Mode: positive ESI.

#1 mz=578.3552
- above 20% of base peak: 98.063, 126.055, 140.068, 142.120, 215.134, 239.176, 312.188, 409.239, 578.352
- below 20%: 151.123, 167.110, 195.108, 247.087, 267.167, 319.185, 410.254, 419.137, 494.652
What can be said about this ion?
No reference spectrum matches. No confident formula. Small ions: 151.123 C9H15N2+. Elutes at 2.6 min.

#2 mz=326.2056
- above 20% of base peak: 183.150 [C10H19N2O+], 211.141, 213.123 [C10H17N2O3+], 326.201
- below 20%: 75.048, 86.092, 115.054 [C9H7+], 116.069 [C5H10NO2+], 132.079 [C9H10N+], 159.038, 167.147, 214.121 [C14H16NO+], 221.962, 240.107, 241.045, 285.276, 295.123, 324.157
What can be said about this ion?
Ion C16H28N3O4+, likely [M+H]+ of C16H27N3O4; structure open. A better scan would help confirm this. (p = 0.82). Elutes at 0.8 min.
Possible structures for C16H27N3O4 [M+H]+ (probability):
Ile-Pro-Pro, CCC(C)C(N)C(=O)N1CCCC1C(=O)N1CCCC1C(=O)O, p=0.29
Leu-Pro-Pro, CC(C)CC(N)C(=O)N1CCCC1C(=O)N1CCCC1C(=O)O, p=0.23
not listed, p=0.48

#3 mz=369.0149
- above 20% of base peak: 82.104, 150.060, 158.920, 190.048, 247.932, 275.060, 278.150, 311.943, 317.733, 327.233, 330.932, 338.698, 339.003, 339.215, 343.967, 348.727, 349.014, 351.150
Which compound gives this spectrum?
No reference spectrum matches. No confident formula. Losses from the precursor: CH2O to 339.003. Elutes at 1.3 min.

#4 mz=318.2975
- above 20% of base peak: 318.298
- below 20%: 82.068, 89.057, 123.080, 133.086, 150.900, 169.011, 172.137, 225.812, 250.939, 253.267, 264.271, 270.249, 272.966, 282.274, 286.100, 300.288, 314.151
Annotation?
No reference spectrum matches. No confident formula. Losses from the precursor: 2 H2O to 282.274. Elutes at 5.2 min.

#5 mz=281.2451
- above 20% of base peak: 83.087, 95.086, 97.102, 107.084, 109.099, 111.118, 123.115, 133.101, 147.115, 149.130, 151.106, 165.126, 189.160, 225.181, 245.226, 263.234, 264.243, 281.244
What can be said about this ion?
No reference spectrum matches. No confident formula. Losses from the precursor: H2O to 263.234, C4H8 to 225.181. Elutes at 4.9 min.

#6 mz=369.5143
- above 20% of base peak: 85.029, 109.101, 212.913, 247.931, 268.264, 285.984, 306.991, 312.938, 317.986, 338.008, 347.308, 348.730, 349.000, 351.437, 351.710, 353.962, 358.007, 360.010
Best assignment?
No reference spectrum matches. No confident formula. Small ions: 109.101 C8H13+, 85.029 C4H5O2+. Elutes at 5.3 min.

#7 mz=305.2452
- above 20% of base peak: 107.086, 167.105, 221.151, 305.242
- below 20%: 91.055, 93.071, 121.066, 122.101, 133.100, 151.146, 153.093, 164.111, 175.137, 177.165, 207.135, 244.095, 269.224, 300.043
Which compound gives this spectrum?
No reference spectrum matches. No confident formula. Losses from the precursor: 2 H2O to 269.224. Small ions: 91.055 C7H7+. Commonly read as 91.055 (benzyl or tropylium), though other structures fit. Elutes at 6.0 min.

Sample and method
Source: Homo sapiens
Acquired on: impact
Method: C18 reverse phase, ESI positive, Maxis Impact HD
Extract: ethanol-water (9:1)
Clinical group: healthy
Time: day 12
Material: feces
Study: Malawi Legume Study
Keywords: Stool, metabolomics
